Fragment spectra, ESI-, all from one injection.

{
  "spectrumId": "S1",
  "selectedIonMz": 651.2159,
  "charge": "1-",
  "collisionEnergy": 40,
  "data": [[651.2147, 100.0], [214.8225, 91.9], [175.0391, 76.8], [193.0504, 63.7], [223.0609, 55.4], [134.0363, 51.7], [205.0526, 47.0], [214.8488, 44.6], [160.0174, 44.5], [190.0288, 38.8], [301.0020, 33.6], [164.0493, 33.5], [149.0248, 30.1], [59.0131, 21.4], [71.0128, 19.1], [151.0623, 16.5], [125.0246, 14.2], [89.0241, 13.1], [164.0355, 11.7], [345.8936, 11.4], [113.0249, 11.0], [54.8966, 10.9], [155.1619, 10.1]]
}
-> No annotation. Observed at 5.1 min.

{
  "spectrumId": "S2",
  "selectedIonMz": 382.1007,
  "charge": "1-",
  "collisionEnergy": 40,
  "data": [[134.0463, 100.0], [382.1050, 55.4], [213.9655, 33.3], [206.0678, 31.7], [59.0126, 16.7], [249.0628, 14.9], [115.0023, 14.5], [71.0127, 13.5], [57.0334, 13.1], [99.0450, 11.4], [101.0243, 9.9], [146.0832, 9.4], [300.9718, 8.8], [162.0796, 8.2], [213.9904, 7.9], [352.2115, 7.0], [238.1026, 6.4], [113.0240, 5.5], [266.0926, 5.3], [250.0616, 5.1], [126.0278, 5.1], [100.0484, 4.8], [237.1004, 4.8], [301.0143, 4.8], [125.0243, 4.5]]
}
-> Losses from the precursor: C6H8O6 to 206.0678. The spectrum may be mixed. Observed at 5.1 min.

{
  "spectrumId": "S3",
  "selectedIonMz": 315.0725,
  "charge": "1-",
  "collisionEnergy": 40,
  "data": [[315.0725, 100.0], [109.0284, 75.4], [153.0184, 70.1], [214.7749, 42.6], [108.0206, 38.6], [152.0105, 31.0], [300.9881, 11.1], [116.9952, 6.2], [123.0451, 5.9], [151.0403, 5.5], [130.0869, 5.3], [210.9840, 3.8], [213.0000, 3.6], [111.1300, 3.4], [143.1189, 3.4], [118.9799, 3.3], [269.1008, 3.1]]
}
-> Losses from the precursor: C6H10O5 to 153.0184. Observed at 5.1 min.

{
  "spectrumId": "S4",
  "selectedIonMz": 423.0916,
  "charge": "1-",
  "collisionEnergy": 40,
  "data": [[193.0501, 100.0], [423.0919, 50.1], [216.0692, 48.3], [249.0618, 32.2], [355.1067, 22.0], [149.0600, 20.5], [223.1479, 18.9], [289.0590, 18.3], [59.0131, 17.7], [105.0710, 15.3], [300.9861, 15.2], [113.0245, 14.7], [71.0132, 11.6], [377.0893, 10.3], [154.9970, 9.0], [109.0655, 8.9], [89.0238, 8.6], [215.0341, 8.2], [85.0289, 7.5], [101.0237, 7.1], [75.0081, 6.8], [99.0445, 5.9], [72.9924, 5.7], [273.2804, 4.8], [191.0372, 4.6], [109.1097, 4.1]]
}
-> No confident match or formula. Observed at 5.1 min.

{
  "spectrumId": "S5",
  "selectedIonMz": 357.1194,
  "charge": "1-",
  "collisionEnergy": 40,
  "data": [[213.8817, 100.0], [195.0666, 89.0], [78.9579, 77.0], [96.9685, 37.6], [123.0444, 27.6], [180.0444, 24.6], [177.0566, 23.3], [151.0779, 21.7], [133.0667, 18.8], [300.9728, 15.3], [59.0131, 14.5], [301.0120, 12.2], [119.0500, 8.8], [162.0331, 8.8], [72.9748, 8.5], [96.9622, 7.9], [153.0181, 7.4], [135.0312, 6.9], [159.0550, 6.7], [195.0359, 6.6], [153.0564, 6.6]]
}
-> Ion C16H21O9-, likely [M-H]- of C16H22O9; structure open. Observed at 5.1 min.

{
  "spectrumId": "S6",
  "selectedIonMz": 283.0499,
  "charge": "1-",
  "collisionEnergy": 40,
  "data": [[102.9847, 100.0, "C3H3O2S- (loss of C6H12O6)"], [213.9299, 51.4], [283.0490, 46.3, "precursor"], [135.0305, 24.8], [213.9559, 15.9], [87.0081, 14.3, "C3H3O3- (loss of C6H12O5S)"], [58.9953, 14.3, "C2H3S-"], [71.0131, 10.8, "C3H3O2-"], [249.0631, 9.9], [59.0129, 9.7, "C2H3O2-"], [170.9883, 9.1], [132.9906, 8.8], [198.9829, 7.9], [152.9972, 7.9], [85.0287, 7.3, "C4H5O2- (loss of C5H10O6S)"], [96.9594, 7.3, "HO4S- (loss of C9H14O4)"], [101.0242, 7.0, "C4H5O3- (loss of C5H10O5S)"], [215.0936, 6.9], [180.9927, 6.8], [89.0239, 6.3, "C3H5O3- (loss of C6H10O5S)"], [113.0238, 6.2, "C5H5O3- (loss of C4H10O5S)"], [161.0463, 6.1], [104.9955, 6.1], [268.0387, 5.9], [138.0324, 5.3], [162.0321, 4.9], [179.0135, 4.6], [154.9720, 4.4], [212.1604, 4.3]]
}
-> Ion formula C9H15O8S-; adduct and structure open. This scan alone may not settle the call. Confidence 0.96. The spectrum may be mixed. Observed at 5.1 min.

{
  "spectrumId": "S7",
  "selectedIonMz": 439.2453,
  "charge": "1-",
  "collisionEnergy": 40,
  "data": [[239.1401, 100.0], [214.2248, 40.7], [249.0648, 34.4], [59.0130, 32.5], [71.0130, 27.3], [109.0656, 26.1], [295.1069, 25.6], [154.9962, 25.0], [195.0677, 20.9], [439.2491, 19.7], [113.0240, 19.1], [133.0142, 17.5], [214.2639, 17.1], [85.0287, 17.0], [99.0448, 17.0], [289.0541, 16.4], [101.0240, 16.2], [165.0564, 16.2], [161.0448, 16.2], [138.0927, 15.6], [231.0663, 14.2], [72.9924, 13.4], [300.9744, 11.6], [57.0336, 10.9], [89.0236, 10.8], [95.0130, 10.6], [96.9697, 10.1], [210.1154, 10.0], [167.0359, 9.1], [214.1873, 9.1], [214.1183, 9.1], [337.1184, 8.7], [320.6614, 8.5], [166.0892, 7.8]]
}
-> Unassigned. The spectrum may be mixed. Observed at 5.1 min.

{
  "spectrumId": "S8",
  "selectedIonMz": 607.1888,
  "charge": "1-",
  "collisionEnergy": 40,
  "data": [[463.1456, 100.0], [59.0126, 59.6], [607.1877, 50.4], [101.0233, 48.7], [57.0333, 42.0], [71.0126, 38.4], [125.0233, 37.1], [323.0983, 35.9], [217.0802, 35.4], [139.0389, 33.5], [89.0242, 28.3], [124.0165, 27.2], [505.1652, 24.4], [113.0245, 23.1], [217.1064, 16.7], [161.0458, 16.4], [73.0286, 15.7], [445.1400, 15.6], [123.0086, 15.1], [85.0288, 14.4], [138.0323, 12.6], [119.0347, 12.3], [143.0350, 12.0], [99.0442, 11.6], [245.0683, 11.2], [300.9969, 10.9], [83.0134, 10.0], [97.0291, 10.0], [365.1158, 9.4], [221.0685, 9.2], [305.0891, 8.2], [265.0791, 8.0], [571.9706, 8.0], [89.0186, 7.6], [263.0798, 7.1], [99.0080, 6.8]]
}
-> Not annotated. Observed at 5.1 min.

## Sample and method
Source: Triticum aestivum
Mass spectrometer: Thermo Q Exactive HF-X Orbitrap
Preparation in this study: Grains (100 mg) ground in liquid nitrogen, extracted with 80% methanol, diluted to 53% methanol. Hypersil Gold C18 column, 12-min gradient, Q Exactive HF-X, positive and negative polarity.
Extract: 80% methanol
Strain: Zhoumai 22
Method: negative polarity, C18
Material: grain
Sample metadata: cultivar: ZM22
Dataset: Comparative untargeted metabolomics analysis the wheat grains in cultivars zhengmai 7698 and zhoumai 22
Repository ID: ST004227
